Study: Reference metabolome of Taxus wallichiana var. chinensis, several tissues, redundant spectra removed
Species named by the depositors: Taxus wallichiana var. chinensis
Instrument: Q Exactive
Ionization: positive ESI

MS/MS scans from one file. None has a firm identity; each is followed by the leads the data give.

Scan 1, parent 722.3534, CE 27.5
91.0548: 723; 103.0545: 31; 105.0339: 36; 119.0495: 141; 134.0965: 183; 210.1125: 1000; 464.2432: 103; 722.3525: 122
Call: Tentative formulas, best first: C40H52NO11+ (100% of fragment height). If right, neutral C40H51NO11, [M+H]+. Assuming C40H52NO11+: peaks explained: 464.2432 C28H34NO5+, 210.1125 C11H16NO3+, 134.0965 C9H12N+, 119.0495 C8H7O+, 91.0548 C7H7+. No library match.

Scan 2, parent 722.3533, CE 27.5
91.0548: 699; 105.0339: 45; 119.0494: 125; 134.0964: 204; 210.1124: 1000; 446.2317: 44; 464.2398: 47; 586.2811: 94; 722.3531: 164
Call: Tentative formulas, best first: C40H52NO11+ (98% of fragment height). If right, neutral C40H51NO11, [M+H]+. Assuming C40H52NO11+: fragment formulas: 586.2811 C35H40NO7+, 446.2317 C28H32NO4+, 210.1124 C11H16NO3+, 134.0964 C9H12N+, 119.0494 C8H7O+, 105.0339 C7H5O+, 91.0548 C7H7+. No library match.

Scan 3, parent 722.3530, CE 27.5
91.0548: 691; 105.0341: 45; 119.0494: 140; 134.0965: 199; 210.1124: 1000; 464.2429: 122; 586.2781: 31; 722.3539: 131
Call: By mass alone: 134.0965 C9H12N+, 91.0548 C7H7+. Often a marker: 91.0548 (benzyl or tropylium); isomers are possible. Tentative formulas, best first: C40H52NO11+ (90% of fragment height). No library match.

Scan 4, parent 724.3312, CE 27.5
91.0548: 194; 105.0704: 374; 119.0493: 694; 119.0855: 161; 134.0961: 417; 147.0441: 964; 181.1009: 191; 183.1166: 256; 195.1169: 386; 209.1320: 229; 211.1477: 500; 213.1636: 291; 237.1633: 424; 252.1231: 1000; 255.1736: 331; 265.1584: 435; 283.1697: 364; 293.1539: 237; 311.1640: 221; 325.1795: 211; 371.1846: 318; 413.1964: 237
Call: By mass alone: 134.0961 C9H12N+, 119.0855 C9H11+, 105.0704 C8H9+. No confident formula. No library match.

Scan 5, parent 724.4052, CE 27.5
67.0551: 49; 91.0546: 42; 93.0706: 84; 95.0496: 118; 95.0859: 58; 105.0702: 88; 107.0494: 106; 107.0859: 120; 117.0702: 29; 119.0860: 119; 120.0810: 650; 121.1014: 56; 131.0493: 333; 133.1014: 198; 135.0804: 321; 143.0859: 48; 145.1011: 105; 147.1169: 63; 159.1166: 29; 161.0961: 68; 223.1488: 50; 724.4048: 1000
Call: Tentative formulas, best first: C41H58NO10+ (92% of fragment height). If right, neutral C41H57NO10, [M+H]+. Assuming C41H58NO10+: peaks explained: 223.1488 C17H19+, 161.0961 C11H13O+, 159.1166 C12H15+, 147.1169 C11H15+, 145.1011 C11H13+, 143.0859 C11H11+, 135.0804 C9H11O+, 133.1014 C10H13+, 131.0493 C9H7O+, 121.1014 C9H13+, 120.0810 C8H10N+, 119.0860 C9H11+, 117.0702 C9H9+, 107.0859 C8H11+, 107.0494 C7H7O+, 105.0702 C8H9+, 95.0859 C7H11+, 95.0496 C6H7O+, 93.0706 C7H9+, 91.0546 C7H7+, 67.0551 C5H7+. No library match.

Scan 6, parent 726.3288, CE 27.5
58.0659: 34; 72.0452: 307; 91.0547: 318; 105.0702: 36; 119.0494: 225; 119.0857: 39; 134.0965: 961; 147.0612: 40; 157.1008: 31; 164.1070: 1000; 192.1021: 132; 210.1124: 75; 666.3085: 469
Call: Precursor loses C2H4O2 to 666.3085. By mass alone: 164.1070 C10H14NO+, 134.0965 C9H12N+, 91.0547 C7H7+. Often a marker: 91.0547 (benzyl or tropylium); isomers are possible. Tentative formulas, best first: C42H48NO10+ (74% of fragment height). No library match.

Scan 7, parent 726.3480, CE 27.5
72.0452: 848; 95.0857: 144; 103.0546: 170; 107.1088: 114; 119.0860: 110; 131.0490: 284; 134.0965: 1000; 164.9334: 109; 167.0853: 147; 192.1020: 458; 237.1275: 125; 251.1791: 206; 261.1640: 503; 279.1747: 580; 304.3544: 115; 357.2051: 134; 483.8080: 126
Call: By mass alone: 134.0965 C9H12N+, 131.0490 C9H7O+, 119.0860 C9H11+, 103.0546 C8H7+, 95.0857 C7H11+. No confident formula. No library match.

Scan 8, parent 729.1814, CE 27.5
72.0452: 37; 121.0286: 118 C7H5O2+; 134.0963: 37; 535.1011: 57; 567.1282: 1000 C32H23O10+; 729.1803: 147 C38H33O15+ (precursor)
Call: Tentatively COc1cc(O)c2c(=O)cc(-c3ccc(OC)c(-c4c(OC5OC(CO)C(O)C(O)C5O)cc(O)c5c(=O)cc(-c6ccc(O)cc6)oc45)c3)oc2c1 or a related isomer (C38H32O15, [M+H]+). (p = 0.52)

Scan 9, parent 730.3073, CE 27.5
145.0650: 377 C10H9O+; 161.0599: 337 C10H9O2+; 183.0808: 368 C13H11O+; 195.1172: 347 C15H15+; 207.1176: 327 C16H15+; 211.1116: 341 C15H15O+; 219.1175: 367 C17H15+; 223.1120: 526 C16H15O+; 225.1268: 326 C16H17O+; 237.1269: 605 C17H17O+; 241.1222: 399 C16H17O2+; 253.1227: 397 C17H17O2+; 265.1223: 614 C18H17O2+; 295.1328: 933 C19H19O3+; 313.1432: 430 C19H21O4+; 325.1427: 1000; 343.1539: 320 C20H23O5+; 385.1650: 457 C22H25O6+; 415.1746: 428 C23H27O7+; 445.1858: 543 C24H29O8+; 487.1964: 587 C26H31O9+; 565.2261: 497
Call: Tentative composition C37H48NO14+. (p = 0.60)

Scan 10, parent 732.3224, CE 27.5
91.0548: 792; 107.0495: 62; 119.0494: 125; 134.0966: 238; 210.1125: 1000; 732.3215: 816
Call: Tentative formulas, best first: C37H50NO14+ (93% of fragment height). Assuming C37H50NO14+: main product ions: 210.1125 C11H16NO3+, 119.0494 C8H7O+, 107.0495 C7H7O+, 91.0548 C7H7+. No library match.

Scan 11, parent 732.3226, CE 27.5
85.0651: 33; 103.0548: 308 C8H7+; 105.0340: 60 C7H5O+; 131.0493: 1000 C9H7O+; 147.0806: 32; 155.0859: 33; 221.1326: 35; 239.1428: 39; 249.1274: 36; 267.1379: 75 C18H19O2+; 285.1485: 40 C18H21O3+; 309.1484: 37; 327.1589: 120 C20H23O4+; 345.1696: 68 C20H25O5+; 447.2012: 65 C24H31O8+; 655.2719: 105
Call: C37H50NO14+; most likely C37H46O14 as [M+NH4]+. No structure assigned. (p = 0.88)

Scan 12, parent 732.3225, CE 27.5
95.0495: 100 C6H7O+; 105.0339: 1000 C7H5O+; 133.0650: 178 C9H9O+; 169.1011: 145 C13H13+; 181.1011: 111 C14H13+; 183.1165: 171 C14H15+; 185.0960: 114 C13H13O+; 195.1171: 114 C15H15+; 197.0962: 142 C14H13O+; 197.1327: 115 C15H17+; 199.1113: 210 C14H15O+; 211.1115: 234 C15H15O+; 223.1120: 102 C16H15O+; 225.1272: 155 C16H17O+; 227.1071: 237 C15H15O2+; 253.1223: 104 C17H17O2+; 265.1583: 180 C19H21O+; 293.1529: 267 C20H21O2+; 311.1640: 244 C20H23O3+; 353.1747: 113 C22H25O4+; 371.1837: 181; 553.2443: 220 C31H37O9+
Call: Tentatively Baccatin VI, CC(=O)OC1CC2(O)C(OC(=O)c3ccccc3)C3C4(OC(C)=O)COC4CC(OC(C)=O)C3(C)C(OC(C)=O)C(OC(C)=O)C(=C1C)C2(C)C or a related isomer (C37H46O14, [M+NH4]+). (p = 0.51)

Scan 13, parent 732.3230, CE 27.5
95.0497: 73 C6H7O+; 105.0340: 1000 C7H5O+; 105.0702: 79 C8H9+; 161.0965: 82 C11H13O+; 181.1012: 75 C14H13+; 195.1177: 78 C15H15+; 199.1117: 154 C14H15O+; 207.1173: 87 C16H15+; 211.1119: 237 C15H15O+; 223.1120: 95 C16H15O+; 225.1278: 134 C16H17O+; 227.1065: 235 C15H15O2+; 247.1480: 84 C19H19+; 253.1221: 223 C17H17O2+; 265.1592: 88 C19H21O+; 269.1174: 134 C17H17O3+; 293.1537: 155 C20H21O2+; 313.1429: 85 C19H21O4+; 353.1745: 159 C22H25O4+; 355.1535: 231 C21H23O5+; 535.2330: 269 C31H35O8+; 595.2561: 163
Call: Tentatively Baccatin VI, CC(=O)OC1CC2(O)C(OC(=O)c3ccccc3)C3C4(OC(C)=O)COC4CC(OC(C)=O)C3(C)C(OC(C)=O)C(OC(C)=O)C(=C1C)C2(C)C or a related isomer (C37H46O14, [M+NH4]+). (p = 0.51)

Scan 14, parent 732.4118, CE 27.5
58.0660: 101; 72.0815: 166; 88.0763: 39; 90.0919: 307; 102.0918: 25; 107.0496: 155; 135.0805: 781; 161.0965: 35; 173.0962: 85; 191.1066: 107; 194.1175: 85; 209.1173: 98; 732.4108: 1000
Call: By mass alone: 135.0805 C9H11O+, 107.0496 C7H7O+, 90.0919 C4H12NO+. Tentative formulas, best first: C43H58NO9+ (80% of fragment height). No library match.

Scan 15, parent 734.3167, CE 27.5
79.0552: 108 C6H7+; 91.0549: 59 C7H7+; 95.0496: 90 C6H7O+; 105.0340: 498 C7H5O+; 105.0701: 123 C8H9+; 107.0496: 1000 C7H7O+; 119.0856: 70 C9H11+; 121.0649: 34; 131.0495: 124 C9H7O+; 133.0648: 83 C9H9O+; 133.1017: 32; 149.0597: 310 C9H9O2+; 166.0864: 465 C9H12NO2+; 181.1013: 59 C14H13+; 193.1010: 33; 206.1097: 35; 207.1172: 32; 211.1122: 35; 281.1526: 56; 309.1491: 70 C20H21O3+; 327.1604: 132; 509.2151: 213
Call: Tentatively 3'-N-debenzoyl-2'-deoxytaxol, CC(=O)OC1C(=O)C2(C)C(O)CC3OCC3(OC(C)=O)C2C(OC(=O)c2ccccc2)C2(O)CC(OC(=O)CC(N)c3ccccc3)C(C)=C1C2(C)C or a related isomer (C40H47NO12, [M+H]+). Likely class: Prenol lipids. (p = 0.51).
Structure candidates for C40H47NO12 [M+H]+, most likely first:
3'-N-debenzoyl-2'-deoxytaxol, CC(=O)OC1C(=O)C2(C)C(O)CC3OCC3(OC(C)=O)C2C(OC(=O)c2ccccc2)C2(O)CC(OC(=O)CC(N)c3ccccc3)C(C)=C1C2(C)C, p=0.10
something else, p=0.90

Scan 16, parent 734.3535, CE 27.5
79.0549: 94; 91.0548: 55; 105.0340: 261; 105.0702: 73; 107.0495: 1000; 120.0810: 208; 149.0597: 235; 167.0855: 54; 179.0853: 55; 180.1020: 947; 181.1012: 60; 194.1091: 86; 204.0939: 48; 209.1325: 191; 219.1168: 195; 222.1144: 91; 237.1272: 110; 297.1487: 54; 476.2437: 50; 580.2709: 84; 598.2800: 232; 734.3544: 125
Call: By mass alone: 120.0810 C8H10N+, 107.0495 C7H7O+, 105.0702 C8H9+. Often a marker: 120.0810 (phenylalanine immonium); isomers are possible. Tentative formulas, best first: C41H52NO11+ (86% of fragment height). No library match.

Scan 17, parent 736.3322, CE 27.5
95.0495: 85 C6H7O+; 105.0340: 1000 C7H5O+; 105.0704: 31; 197.0959: 35; 199.1116: 172 C14H15O+; 211.1116: 175 C15H15O+; 223.1113: 37; 225.1274: 95 C16H17O+; 227.1065: 148 C15H15O2+; 253.1226: 74 C17H17O2+; 311.1642: 62 C20H23O3+; 313.1431: 387 C19H21O4+; 373.1651: 154 C21H25O6+; 415.1900: 56 C27H27O4+
Call: Tentative composition C40H50NO12+. Likely class: Prenol lipids. (p = 0.58)

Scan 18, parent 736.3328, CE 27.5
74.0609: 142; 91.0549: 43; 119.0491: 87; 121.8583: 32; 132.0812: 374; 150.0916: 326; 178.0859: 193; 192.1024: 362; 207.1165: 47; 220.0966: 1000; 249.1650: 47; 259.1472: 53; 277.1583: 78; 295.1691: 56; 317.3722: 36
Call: Tentative formulas, best first: C40H50NO12+ (75% of fragment height). If right, neutral C40H49NO12, [M+H]+. Assuming C40H50NO12+: main product ions: 295.1691 C20H23O2+, 277.1583 C20H21O+, 220.0966 C12H14NO3+, 207.1165 C16H15+, 192.1024 C11H14NO2+, 178.0859 C10H12NO2+, 150.0916 C9H12NO+, 132.0812 C9H10N+, 119.0491 C8H7O+, 91.0549 C7H7+, 74.0609 C3H8NO+. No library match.

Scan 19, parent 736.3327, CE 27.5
95.0495: 94 C6H7O+; 105.0339: 1000 C7H5O+; 105.0702: 68 C8H9+; 143.0856: 64 C11H11+; 181.1013: 87 C14H13+; 183.1171: 105 C14H15+; 193.1007: 88 C15H13+; 195.1167: 160 C15H15+; 207.1169: 152 C16H15+; 209.1316: 100; 211.1116: 214 C15H15O+; 237.1267: 89 C17H17O+; 244.1243: 64; 249.1638: 94 C19H21+; 277.1586: 174 C20H21O+; 295.1695: 116 C20H23O2+; 297.1478: 74 C19H21O3+; 337.1792: 80 C22H25O3+; 397.2023: 79 C24H29O5+; 459.2149: 87; 519.2368: 107 C31H35O7+; 641.2719: 126
Call: C40H50NO12+; most likely C40H46O12 as [M+NH4]+. No structure assigned. (p = 0.80)

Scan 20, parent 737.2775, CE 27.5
105.0338: 335 C7H5O+; 161.0966: 55 C11H13O+; 178.0774: 51 C14H10+•; 179.0855: 166 C14H11+; 181.1012: 84 C14H13+; 192.0936: 140 C15H12+•; 193.1012: 366 C15H13+; 205.1009: 218 C16H13+; 207.1170: 392 C16H15+; 209.0971: 145 C15H13O+; 211.0754: 52 C14H11O2+; 211.1119: 188 C15H15O+; 217.1016: 62 C17H13+; 223.1114: 74 C16H15O+; 225.1286: 51 C16H17O+; 235.1120: 272 C17H15O+; 253.1219: 237 C17H17O2+; 377.1347: 147; 437.1552: 261; 497.1724: 49; 677.2578: 304 C35H42NaO12+ (C2H4O2 lost); 737.2761: 1000 C37H46NaO14+ (precursor)
Call: Tentative composition C37H46NaO14+. (p = 0.58).
Structure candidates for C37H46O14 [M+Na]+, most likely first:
Baccatin VI, CC(=O)OC1CC2(O)C(OC(=O)c3ccccc3)C3C4(OC(C)=O)COC4CC(OC(C)=O)C3(C)C(OC(C)=O)C(OC(C)=O)C(=C1C)C2(C)C, p=0.20
something else, p=0.80

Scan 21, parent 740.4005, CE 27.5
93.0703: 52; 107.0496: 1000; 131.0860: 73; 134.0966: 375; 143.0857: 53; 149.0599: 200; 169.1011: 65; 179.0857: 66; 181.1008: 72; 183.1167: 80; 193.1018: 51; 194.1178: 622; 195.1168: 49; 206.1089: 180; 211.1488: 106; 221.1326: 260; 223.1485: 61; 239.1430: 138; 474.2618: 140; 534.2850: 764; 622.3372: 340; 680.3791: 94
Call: Tentative formulas, best first: C41H58NO11+ (97% of fragment height). If right, neutral C41H57NO11, [M+H]+. Assuming C41H58NO11+: peaks explained: 680.3791 C39H54NO9+, 622.3372 C36H48NO8+, 534.2850 C32H40NO6+, 239.1430 C17H19O+, 223.1485 C17H19+, 221.1326 C17H17+, 211.1488 C16H19+, 195.1168 C15H15+, 194.1178 C11H16NO2+, 193.1018 C15H13+, 183.1167 C14H15+, 181.1008 C14H13+, 179.0857 C14H11+, 169.1011 C13H13+, 149.0599 C9H9O2+, 143.0857 C11H11+, 134.0966 C9H12N+, 131.0860 C10H11+, 107.0496 C7H7O+, 93.0703 C7H9+. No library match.

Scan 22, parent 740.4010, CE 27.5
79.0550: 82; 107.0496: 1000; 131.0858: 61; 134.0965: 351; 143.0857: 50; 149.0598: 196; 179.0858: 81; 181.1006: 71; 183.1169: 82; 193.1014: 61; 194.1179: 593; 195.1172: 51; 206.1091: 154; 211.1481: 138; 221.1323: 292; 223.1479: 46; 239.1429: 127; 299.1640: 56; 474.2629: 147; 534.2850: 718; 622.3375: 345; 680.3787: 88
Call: Tentative formulas, best first: C41H58NO11+ (94% of fragment height). If right, neutral C41H57NO11, [M+H]+. Assuming C41H58NO11+: fragments: 680.3787 C39H54NO9+, 622.3375 C36H48NO8+, 534.2850 C32H40NO6+, 474.2629 C30H36NO4+, 299.1640 C19H23O3+, 239.1429 C17H19O+, 223.1479 C17H19+, 221.1323 C17H17+, 211.1481 C16H19+, 195.1172 C15H15+, 194.1179 C11H16NO2+, 193.1014 C15H13+, 183.1169 C14H15+, 181.1006 C14H13+, 179.0858 C14H11+, 149.0598 C9H9O2+, 143.0857 C11H11+, 134.0965 C9H12N+, 131.0858 C10H11+, 107.0496 C7H7O+, 79.0550 C6H7+. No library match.
